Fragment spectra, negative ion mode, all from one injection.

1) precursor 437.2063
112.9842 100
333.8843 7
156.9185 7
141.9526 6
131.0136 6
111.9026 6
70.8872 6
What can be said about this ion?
Tentative composition C23H30N2NaO5-. Another ion of the same compound would help confirm this. Retention time: 10.3 min. Energy setting: 21.5.

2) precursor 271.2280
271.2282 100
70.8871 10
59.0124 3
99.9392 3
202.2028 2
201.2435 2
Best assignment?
Tentative composition C16H31O3-. Retention time: 10.2 min. Energy setting: 21.5.

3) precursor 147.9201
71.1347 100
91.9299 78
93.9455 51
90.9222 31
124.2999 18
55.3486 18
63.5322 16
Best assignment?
Reads as inorganic or metal-containing ion. This scan alone may not settle the call. Retention time: 10.2 min. Energy setting: 21.5.

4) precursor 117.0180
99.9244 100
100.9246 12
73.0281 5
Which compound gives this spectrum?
Reads as inorganic or metal-containing ion. This scan alone may not settle the call. The spectrum may be mixed. Retention time: 10.3 min. Energy setting: 21.5.

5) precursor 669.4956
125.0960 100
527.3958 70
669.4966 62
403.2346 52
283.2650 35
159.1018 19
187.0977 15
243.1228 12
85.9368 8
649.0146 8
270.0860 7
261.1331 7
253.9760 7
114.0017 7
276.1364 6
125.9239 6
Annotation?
Ion formula C38H69O9-; adduct and structure open. Retention time: 10.2 min. Energy setting: 21.5.
Assigned peaks: 159.1018: C8H15O3-; 187.0977: C9H15O4-; 243.1228: C12H19O5-; 283.2650: C18H35O2-; 403.2346: C20H35O8-; 527.3958: C30H55O7-; 669.4966: C38H69O9- (precursor)

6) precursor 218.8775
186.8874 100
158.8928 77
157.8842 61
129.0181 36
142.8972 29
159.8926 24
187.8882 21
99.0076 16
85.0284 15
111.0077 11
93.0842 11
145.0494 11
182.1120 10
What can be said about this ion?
Reads as inorganic or metal-containing ion. The spectrum may be mixed. Retention time: 10.3 min. Energy setting: 21.5.

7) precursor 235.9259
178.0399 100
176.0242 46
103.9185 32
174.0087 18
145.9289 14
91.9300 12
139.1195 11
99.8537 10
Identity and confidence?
Reads as inorganic or metal-containing ion. This scan alone may not settle the call. Retention time: 10.3 min. Energy setting: 21.5.

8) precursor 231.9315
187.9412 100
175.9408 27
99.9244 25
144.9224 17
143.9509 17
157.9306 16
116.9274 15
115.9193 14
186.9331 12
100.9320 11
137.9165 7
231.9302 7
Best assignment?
Reads as inorganic or metal-containing ion. Retention time: 10.2 min. Energy setting: 21.5.

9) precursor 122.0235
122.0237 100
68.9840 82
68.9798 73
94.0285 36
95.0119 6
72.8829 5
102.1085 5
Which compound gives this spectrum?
Reads as inorganic or metal-containing ion. Retention time: 10.3 min. Energy setting: 21.5.

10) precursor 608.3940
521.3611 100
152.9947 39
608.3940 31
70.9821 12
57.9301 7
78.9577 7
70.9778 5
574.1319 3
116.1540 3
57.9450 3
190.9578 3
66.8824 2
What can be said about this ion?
Probably PS O-24:0, C30H60NO9P, as [M-H]-. Retention time: 10.3 min. Energy setting: 21.5.
Assigned peaks: 521.3611: C27H54O7P- (C3H5NO2 lost); 608.3940: C30H59NO9P- (precursor)

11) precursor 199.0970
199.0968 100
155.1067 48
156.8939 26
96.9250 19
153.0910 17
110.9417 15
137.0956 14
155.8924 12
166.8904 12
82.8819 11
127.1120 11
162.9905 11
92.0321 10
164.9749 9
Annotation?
Precursor loses CO2 to 155.1067, CH2O2 to 153.0910. Retention time: 10.2 min. Energy setting: 21.5.

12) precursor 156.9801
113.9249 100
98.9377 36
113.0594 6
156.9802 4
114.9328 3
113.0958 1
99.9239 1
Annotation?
Reads as inorganic or metal-containing ion. Retention time: 10.3 min. Energy setting: 21.5.

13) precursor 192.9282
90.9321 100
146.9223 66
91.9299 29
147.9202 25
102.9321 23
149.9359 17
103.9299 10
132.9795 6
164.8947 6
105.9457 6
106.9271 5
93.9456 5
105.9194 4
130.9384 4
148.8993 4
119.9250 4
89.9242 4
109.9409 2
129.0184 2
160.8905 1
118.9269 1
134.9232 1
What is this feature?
Reads as inorganic or metal-containing ion. Retention time: 10.2 min. Energy setting: 21.5.

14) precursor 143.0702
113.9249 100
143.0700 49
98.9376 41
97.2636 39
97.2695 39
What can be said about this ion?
Reads as inorganic or metal-containing ion. The spectrum may be mixed. Retention time: 10.2 min. Energy setting: 21.5.

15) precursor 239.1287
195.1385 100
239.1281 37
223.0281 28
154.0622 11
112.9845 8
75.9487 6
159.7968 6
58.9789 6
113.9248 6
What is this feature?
Precursor loses CO2 to 195.1385. Candidate ion formulas, none certain: C13H19O4- 0.35. Retention time: 10.2 min. Energy setting: 21.5.

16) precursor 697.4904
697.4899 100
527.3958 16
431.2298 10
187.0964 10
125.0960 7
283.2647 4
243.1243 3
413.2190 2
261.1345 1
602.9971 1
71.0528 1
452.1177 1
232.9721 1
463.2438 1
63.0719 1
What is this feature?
Tentative composition C39H69O10-. Retention time: 10.3 min. Energy setting: 21.5.
Assigned peaks: 243.1243: C12H19O5-; 261.1345: C12H21O6-; 283.2647: C18H35O2-; 413.2190: C21H33O8-; 431.2298: C21H35O9-; 527.3958: C30H55O7-; 697.4899: C39H69O10- (precursor)

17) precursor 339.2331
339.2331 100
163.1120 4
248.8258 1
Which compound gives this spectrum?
Likely 2,2`-Methylenebis(6-tert-butyl-p-cresol), Cc1cc(Cc2cc(C)cc(C(C)(C)C)c2O)c(O)c(C(C)(C)C)c1 (C23H32O2, [M-H]-). Retention time: 10.2 min. Energy setting: 21.5.
Structure candidates for C23H32O2 [M-H]-, most likely first: 2,2`-Methylenebis(6-tert-butyl-p-cresol), Cc1cc(Cc2cc(C)cc(C(C)(C)C)c2O)c(O)c(C(C)(C)C)c1: 85%; none of these: 15%
Assigned peaks: 163.1120: C11H15O- (*c1cc(C)cc(C(C)(C)C)c1O); 339.2331: C23H31O2- (precursor)

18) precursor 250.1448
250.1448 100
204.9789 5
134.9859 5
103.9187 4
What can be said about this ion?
Reads as inorganic or metal-containing ion. This scan alone may not settle the call. Retention time: 10.3 min. Energy setting: 21.5.

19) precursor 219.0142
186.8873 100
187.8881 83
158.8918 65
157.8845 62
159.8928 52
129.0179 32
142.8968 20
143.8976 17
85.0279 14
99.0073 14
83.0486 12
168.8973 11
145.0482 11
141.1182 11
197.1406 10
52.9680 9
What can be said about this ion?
Reads as inorganic or metal-containing ion. The spectrum may be mixed. Retention time: 10.3 min. Energy setting: 21.5.

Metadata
Sample origin: Solanum lycopersicum
Acquired on: Thermo Q Exactive Plus Orbitrap
Sample: material: roots; method: C30 reversed phase, negative mode; strain: Moneymaker; treatment: hypoxia (48 h waterlogging); extract: isopropanol/chloroform/methanol lipid extraction; chromatography: Reversed phase; Thermo Accucore C30 (150 x 2.1mm,2.6um)
Data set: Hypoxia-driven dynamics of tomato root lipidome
